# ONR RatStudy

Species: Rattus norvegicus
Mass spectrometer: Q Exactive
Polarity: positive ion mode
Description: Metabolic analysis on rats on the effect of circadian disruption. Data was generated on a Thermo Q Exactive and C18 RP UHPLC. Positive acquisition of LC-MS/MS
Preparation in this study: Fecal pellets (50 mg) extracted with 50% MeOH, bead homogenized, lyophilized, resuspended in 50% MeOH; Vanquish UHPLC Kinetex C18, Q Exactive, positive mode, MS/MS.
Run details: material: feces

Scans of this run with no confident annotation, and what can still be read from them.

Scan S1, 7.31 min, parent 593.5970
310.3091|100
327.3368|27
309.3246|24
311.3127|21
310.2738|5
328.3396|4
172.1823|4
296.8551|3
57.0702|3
[M+H]+ of C38H76N2O2; probably CCCCCCCCCCCCCCCCCC(=O)NCCNC(=O)CCCCCCCCCCCCCCCCC or a near isomer. Likely class: Fatty Acyls.
Possible structures for C38H76N2O2 [M+H]+ (probability): CCCCCCCCCCCCCCCCCC(=O)NCCNC(=O)CCCCCCCCCCCCCCCCC: 0.75 | none of these: 0.25

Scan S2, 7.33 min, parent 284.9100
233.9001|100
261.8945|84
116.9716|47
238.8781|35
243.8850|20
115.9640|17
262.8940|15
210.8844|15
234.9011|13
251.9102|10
Likely inorganic or metal-containing ion.

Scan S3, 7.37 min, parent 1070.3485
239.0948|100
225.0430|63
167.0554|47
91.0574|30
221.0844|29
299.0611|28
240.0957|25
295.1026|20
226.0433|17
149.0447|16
Likely siloxane background ion.

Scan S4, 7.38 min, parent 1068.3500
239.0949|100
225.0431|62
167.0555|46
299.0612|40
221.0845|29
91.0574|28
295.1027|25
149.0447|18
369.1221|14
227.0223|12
Likely siloxane background ion.

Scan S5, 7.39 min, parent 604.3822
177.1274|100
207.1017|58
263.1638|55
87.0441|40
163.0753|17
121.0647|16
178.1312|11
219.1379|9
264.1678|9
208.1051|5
Assigned ions: 207.1017 C12H15O3+, 177.1274 C12H17O+. Likely Cc1cc(CCC(=O)OCCOCCOCCOC(=O)CCc2cc(C)c(O)c(C(C)(C)C)c2)cc(C(C)(C)C)c1O (C34H50O8, [M+NH4]+). Likely class: Benzene and substituted derivatives.
Possible structures for C34H50O8 [M+NH4]+ (probability): Cc1cc(CCC(=O)OCCOCCOCCOC(=O)CCc2cc(C)c(O)c(C(C)(C)C)c2)cc(C(C)(C)C)c1O: 0.85 | none of these: 0.15

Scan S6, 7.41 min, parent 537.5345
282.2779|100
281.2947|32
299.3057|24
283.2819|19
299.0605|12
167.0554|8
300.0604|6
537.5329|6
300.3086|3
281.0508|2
Tentatively N-[2-(hexadecanoylamino)ethyl]hexadecanamide, CCCCCCCCCCCCCCCC(=O)NCCNC(=O)CCCCCCCCCCCCCCC or a related isomer (C34H68N2O2, [M+H]+). Likely class: Fatty Acyls. This scan alone may not settle the call.
Possible structures for C34H68N2O2 [M+H]+ (probability): N-[2-(hexadecanoylamino)ethyl]hexadecanamide, CCCCCCCCCCCCCCCC(=O)NCCNC(=O)CCCCCCCCCCCCCCC: 0.62 | none of these: 0.38

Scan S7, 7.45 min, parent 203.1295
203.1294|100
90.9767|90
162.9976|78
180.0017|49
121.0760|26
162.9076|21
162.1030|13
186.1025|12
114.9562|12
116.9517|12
Neutral losses: NH3 to 186.1025. Best ion formula, uncertain: C11H15N4+. The call may need more than this one scan. Much of the strong signal is not assigned to this ion.

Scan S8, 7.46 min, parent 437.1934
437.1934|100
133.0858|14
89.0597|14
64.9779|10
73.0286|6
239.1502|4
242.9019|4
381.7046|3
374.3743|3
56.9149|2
Best ion formula, uncertain: C24H30NaO6+.

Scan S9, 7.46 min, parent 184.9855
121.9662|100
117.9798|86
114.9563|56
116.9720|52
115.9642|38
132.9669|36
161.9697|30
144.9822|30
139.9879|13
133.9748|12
Likely inorganic or metal-containing ion.

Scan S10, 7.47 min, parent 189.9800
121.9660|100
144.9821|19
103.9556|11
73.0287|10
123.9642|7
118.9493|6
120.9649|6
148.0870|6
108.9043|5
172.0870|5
Likely inorganic or metal-containing ion.

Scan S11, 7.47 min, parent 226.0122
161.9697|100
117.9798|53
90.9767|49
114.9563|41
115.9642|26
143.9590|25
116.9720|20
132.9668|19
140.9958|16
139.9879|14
Likely inorganic or metal-containing ion.

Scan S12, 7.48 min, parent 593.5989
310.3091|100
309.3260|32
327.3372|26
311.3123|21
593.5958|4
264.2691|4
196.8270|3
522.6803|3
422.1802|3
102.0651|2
[M+H]+ of C38H76N2O2; probably CCCCCCCCCCCCCCCCCC(=O)NCCNC(=O)CCCCCCCCCCCCCCCCC or a near isomer.
Possible structures for C38H76N2O2 [M+H]+ (probability): CCCCCCCCCCCCCCCCCC(=O)NCCNC(=O)CCCCCCCCCCCCCCCCC: 0.75 | none of these: 0.25

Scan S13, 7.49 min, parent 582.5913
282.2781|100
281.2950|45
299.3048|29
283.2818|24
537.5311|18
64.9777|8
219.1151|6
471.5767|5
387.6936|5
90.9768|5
[M+NH4]+ of C36H72N2O2; probably N-[2-(hexadecanoylamino)ethyl]octadecanamide, CCCCCCCCCCCCCCCCCC(=O)NCCNC(=O)CCCCCCCCCCCCCCC or a near isomer.
Possible structures for C36H72N2O2 [M+NH4]+ (probability): N-[2-(hexadecanoylamino)ethyl]octadecanamide, CCCCCCCCCCCCCCCCCC(=O)NCCNC(=O)CCCCCCCCCCCCCCC: 0.70 | none of these: 0.30

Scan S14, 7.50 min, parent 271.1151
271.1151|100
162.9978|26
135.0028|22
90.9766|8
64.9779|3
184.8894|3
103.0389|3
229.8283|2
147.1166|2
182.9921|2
By mass alone: 147.1166 C11H15+, 103.0389 C4H7O3+. No formula scored well. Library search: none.

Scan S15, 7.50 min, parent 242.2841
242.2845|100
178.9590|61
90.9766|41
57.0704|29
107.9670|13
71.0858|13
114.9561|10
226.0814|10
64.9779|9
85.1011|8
Ion formula C16H36N+; adduct and structure open.

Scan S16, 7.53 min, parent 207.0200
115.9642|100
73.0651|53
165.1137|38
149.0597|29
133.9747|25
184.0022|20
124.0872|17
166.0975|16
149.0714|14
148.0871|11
Likely inorganic or metal-containing ion. This scan alone may not settle the call.

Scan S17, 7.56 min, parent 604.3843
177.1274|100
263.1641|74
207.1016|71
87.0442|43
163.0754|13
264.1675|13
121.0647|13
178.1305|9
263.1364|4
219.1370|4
Likely Cc1cc(CCC(=O)OCCOCCOCCOC(=O)CCc2cc(C)c(O)c(C(C)(C)C)c2)cc(C(C)(C)C)c1O (C34H50O8, [M+NH4]+).
Possible structures for C34H50O8 [M+NH4]+ (probability): Cc1cc(CCC(=O)OCCOCCOCCOC(=O)CCc2cc(C)c(O)c(C(C)(C)C)c2)cc(C(C)(C)C)c1O: 0.85 | none of these: 0.15

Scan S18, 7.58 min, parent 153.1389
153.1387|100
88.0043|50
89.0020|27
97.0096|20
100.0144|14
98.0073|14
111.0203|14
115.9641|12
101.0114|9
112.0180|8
Best ion formula, uncertain: C9H17N2+. This scan alone may not settle the call. Much of the strong signal is not assigned to this ion.

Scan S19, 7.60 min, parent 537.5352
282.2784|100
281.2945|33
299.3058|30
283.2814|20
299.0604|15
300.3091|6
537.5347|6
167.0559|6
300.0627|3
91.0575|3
Tentatively N-[2-(hexadecanoylamino)ethyl]hexadecanamide, CCCCCCCCCCCCCCCC(=O)NCCNC(=O)CCCCCCCCCCCCCCC or a related isomer (C34H68N2O2, [M+H]+). Likely class: Fatty Acyls. This scan alone may not settle the call.
Possible structures for C34H68N2O2 [M+H]+ (probability): N-[2-(hexadecanoylamino)ethyl]hexadecanamide, CCCCCCCCCCCCCCCC(=O)NCCNC(=O)CCCCCCCCCCCCCCC: 0.62 | none of these: 0.38

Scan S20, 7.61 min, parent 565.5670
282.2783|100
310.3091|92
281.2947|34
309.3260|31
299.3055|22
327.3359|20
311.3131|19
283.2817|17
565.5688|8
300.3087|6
[M+H]+ of C36H72N2O2; probably N-[2-(hexadecanoylamino)ethyl]octadecanamide, CCCCCCCCCCCCCCCCCC(=O)NCCNC(=O)CCCCCCCCCCCCCCC or a near isomer. Likely class: Fatty Acyls.
Possible structures for C36H72N2O2 [M+H]+ (probability): N-[2-(hexadecanoylamino)ethyl]octadecanamide, CCCCCCCCCCCCCCCCCC(=O)NCCNC(=O)CCCCCCCCCCCCCCC: 0.73 | none of these: 0.27

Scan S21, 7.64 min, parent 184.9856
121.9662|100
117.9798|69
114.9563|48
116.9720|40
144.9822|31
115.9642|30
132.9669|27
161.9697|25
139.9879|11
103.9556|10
Likely inorganic or metal-containing ion.

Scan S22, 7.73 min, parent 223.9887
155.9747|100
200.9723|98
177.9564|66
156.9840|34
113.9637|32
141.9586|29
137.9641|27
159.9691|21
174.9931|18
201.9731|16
Likely inorganic or metal-containing ion.

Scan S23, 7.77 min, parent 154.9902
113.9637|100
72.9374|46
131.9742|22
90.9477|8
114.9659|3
Likely inorganic or metal-containing ion.

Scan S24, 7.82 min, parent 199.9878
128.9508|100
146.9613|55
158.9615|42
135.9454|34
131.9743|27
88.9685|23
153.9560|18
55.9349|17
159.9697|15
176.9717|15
Likely inorganic or metal-containing ion.

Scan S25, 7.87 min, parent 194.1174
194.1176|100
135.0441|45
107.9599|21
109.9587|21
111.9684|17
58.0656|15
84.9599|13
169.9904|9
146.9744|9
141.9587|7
Neutral losses: C3H9N to 135.0441. Ion formula C11H16NO2+; adduct and structure open. This scan alone may not settle the call.

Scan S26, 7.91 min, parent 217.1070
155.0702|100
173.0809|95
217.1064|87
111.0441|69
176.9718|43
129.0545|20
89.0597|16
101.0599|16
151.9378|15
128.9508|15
Tentatively Lactone G (AA-DEG), O=C1CCCCC(=O)OCCOCCO1 or a related isomer (C10H16O5, [M+H]+).
Possible structures for C10H16O5 [M+H]+ (probability): Lactone G (AA-DEG), O=C1CCCCC(=O)OCCOCCO1: 0.30 | none of these: 0.70

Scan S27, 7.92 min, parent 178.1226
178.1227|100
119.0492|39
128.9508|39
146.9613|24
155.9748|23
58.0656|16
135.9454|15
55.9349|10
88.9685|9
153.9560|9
Neutral losses: C3H9N to 119.0492. Main product ions: 119.0492 C8H7O+, 58.0656 C3H8N+. Tentatively trimethyl(phenacyl)azanium, C[N+](C)(C)CC(=O)c1ccccc1 (C11H16NO, [M]+).

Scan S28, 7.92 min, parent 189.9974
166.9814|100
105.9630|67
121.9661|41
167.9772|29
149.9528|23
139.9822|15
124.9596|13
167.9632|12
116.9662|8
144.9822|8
Likely inorganic or metal-containing ion.

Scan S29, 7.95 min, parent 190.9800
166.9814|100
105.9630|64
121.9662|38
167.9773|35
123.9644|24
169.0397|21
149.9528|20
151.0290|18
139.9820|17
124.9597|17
Likely inorganic or metal-containing ion.

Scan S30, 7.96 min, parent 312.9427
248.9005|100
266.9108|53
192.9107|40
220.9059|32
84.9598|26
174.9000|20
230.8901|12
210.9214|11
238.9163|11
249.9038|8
Likely inorganic or metal-containing ion.

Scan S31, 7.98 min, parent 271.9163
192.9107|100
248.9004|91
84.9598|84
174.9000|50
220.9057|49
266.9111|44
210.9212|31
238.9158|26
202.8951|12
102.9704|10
Likely inorganic or metal-containing ion.

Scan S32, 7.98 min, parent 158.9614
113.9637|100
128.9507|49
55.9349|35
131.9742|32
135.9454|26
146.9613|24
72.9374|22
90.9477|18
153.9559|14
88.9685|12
Likely inorganic or metal-containing ion.

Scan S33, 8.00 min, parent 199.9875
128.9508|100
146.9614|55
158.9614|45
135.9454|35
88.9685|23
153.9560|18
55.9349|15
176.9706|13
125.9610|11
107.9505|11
Likely inorganic or metal-containing ion.

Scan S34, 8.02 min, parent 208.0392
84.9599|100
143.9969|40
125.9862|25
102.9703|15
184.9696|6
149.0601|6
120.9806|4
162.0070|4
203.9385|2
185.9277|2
Reads as calcium adduct ion (CaC7H10N3O2+).
